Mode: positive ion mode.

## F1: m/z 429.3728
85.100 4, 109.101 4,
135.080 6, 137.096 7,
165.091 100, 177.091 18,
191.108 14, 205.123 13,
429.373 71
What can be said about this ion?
By mass alone: 137.096 C9H13O+, 135.080 C9H11O+. Retention 1163 s.

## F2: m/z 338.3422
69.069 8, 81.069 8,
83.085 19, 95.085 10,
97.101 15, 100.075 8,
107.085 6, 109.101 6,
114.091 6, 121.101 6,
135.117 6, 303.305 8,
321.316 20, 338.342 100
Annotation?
By mass alone: 121.101 C9H13+, 114.091 C6H12NO+, 109.101 C8H13+, 107.085 C8H11+, 100.075 C5H10NO+, 97.101 C7H13+, 95.085 C7H11+, 83.085 C6H11+, 81.069 C6H9+. Retention 1078 s.

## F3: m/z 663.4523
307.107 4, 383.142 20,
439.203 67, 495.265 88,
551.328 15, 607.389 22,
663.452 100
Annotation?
The ion is C42H64O4P+. This scan alone may not settle the call. Retention 1347 s.

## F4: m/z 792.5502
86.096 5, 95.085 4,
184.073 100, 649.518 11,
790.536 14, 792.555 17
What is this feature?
Ion formula probably C45H79NO8P+. This scan alone may not settle the call. Retention 1290 s.

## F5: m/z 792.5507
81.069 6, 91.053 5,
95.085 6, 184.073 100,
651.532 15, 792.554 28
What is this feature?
Ion formula probably C45H79NO8P+. Likely class: Glycerophospholipids. This scan alone may not settle the call. Confidence 0.88. Retention 1301 s.
Peaks: 792.554: C45H79NO8P+ (precursor); 651.532: C43H71O4+; 184.073: C5H15NO4P+; 95.085: C7H11+; 91.053: C7H7+; 81.069: C6H9+

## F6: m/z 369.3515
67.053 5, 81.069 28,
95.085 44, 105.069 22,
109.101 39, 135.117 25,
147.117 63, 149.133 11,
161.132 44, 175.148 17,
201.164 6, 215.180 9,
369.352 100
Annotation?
By mass alone: 109.101 C8H13+, 105.069 C8H9+, 95.085 C7H11+, 81.069 C6H9+. Retention 1211 s.

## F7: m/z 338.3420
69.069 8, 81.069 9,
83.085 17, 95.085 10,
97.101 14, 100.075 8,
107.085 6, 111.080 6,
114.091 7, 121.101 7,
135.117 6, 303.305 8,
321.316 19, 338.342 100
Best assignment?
By mass alone: 121.101 C9H13+, 114.091 C6H12NO+, 111.080 C7H11O+, 107.085 C8H11+, 100.075 C5H10NO+, 97.101 C7H13+, 95.085 C7H11+, 83.085 C6H11+, 81.069 C6H9+. Retention 1079 s.

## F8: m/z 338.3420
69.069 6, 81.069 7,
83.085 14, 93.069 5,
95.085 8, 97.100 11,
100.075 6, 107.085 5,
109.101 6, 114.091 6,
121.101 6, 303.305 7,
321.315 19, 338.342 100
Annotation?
By mass alone: 121.101 C9H13+, 114.091 C6H12NO+, 109.101 C8H13+, 107.085 C8H11+, 100.075 C5H10NO+, 97.100 C7H13+, 95.085 C7H11+, 93.069 C7H9+, 83.085 C6H11+, 81.069 C6H9+. Retention 1063 s.

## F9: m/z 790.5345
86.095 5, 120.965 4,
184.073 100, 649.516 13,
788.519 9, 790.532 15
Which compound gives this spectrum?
Ion formula probably C45H77NO8P+. Likely class: Glycerophospholipids. This scan alone may not settle the call. Confidence 0.86. Retention 1279 s.
Peaks: 790.532: C45H77NO8P+ (precursor); 649.516: C43H69O4+; 184.073: C5H15NO4P+; 86.095: C5H12N+

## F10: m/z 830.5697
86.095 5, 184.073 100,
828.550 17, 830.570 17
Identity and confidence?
The ion is C48H81NO8P+. This scan alone may not settle the call. Retention 1327 s.

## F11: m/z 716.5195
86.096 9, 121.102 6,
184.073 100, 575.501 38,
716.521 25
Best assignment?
The ion is C39H75NO8P+. This scan alone may not settle the call. Confidence 0.98. Retention 1356 s.
Peaks: 716.521: C39H75NO8P+ (precursor); 575.501: C37H67O4+; 184.073: C5H15NO4P+; 86.096: C5H12N+

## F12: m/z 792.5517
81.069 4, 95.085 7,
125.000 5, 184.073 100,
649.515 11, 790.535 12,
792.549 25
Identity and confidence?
Ion formula probably C45H79NO8P+. This scan alone may not settle the call. Confidence 0.83. Retention 1296 s.
Peaks: 792.549: C45H79NO8P+ (precursor); 184.073: C5H15NO4P+; 125.000: C2H6O4P+; 95.085: C7H11+; 81.069: C6H9+

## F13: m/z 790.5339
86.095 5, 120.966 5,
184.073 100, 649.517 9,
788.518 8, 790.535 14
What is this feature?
Ion formula probably C45H77NO8P+. Likely class: Glycerophospholipids. This scan alone may not settle the call. Confidence 0.89. Retention 1280 s.
Peaks: 790.535: C45H77NO8P+ (precursor); 649.517: C43H69O4+; 184.073: C5H15NO4P+; 86.095: C5H12N+

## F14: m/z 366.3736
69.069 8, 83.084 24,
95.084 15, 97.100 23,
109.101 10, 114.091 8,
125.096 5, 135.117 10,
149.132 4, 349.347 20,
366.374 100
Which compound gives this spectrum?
By mass alone: 125.096 C8H13O+, 114.091 C6H12NO+, 109.101 C8H13+, 97.100 C7H13+. Retention 1142 s.

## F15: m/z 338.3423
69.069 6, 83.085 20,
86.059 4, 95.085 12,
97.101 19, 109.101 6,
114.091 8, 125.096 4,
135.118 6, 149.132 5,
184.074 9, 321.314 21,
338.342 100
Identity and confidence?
Mass differences fit NH3 to 321.314. Ranked ion formulas (unconfirmed): C22H44NO+, score 0.81. Top candidate: [M+H]+ of C22H43NO. If C22H44NO+: fragment formulas: 321.314 C22H41O+, 149.132 C11H17+, 125.096 C8H13O+, 114.091 C6H12NO+, 109.101 C8H13+, 97.101 C7H13+, 95.085 C7H11+, 86.059 C4H8NO+, 83.085 C6H11+, 69.069 C5H9+. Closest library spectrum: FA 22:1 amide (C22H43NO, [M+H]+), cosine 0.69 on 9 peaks; too weak to name it. Retention 1092 s.

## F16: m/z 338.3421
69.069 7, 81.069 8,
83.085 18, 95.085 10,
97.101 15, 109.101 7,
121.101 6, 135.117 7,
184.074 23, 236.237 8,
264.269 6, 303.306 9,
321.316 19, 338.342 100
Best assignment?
By mass alone: 109.101 C8H13+, 97.101 C7H13+, 95.085 C7H11+, 83.085 C6H11+, 81.069 C6H9+, 69.069 C5H9+. Retention 1061 s.

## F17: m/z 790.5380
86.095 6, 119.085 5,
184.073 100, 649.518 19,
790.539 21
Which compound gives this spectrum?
The ion is C45H77NO8P+. Retention 1265 s.

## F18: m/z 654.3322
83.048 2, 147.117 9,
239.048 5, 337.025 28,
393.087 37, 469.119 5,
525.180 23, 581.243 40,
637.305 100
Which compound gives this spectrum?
Ion formula probably C33H54NO8P2+. This scan alone may not settle the call. Retention 943 s.

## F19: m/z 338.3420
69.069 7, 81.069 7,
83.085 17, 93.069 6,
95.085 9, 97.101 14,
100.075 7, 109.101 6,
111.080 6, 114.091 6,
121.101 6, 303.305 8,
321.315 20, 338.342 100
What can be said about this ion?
By mass alone: 121.101 C9H13+, 114.091 C6H12NO+, 111.080 C7H11O+, 109.101 C8H13+, 100.075 C5H10NO+, 97.101 C7H13+, 95.085 C7H11+, 93.069 C7H9+, 83.085 C6H11+, 81.069 C6H9+. Retention 1076 s.

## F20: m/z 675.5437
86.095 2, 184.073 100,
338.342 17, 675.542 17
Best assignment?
The ion is C37H76N2O6P+. This scan alone may not settle the call. Retention 1085 s.

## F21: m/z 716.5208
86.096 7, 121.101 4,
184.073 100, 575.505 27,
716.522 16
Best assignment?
The ion is C39H75NO8P+. This scan alone may not settle the call. Retention 1362 s.

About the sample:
Organism: Mus musculus
MS platform: impact II
Preparation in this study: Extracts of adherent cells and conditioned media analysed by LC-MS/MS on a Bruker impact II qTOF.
Sample metadata: strain: RAW264.7; material: cells; time: 3 h post exposure; treatment: unexposed control
Study: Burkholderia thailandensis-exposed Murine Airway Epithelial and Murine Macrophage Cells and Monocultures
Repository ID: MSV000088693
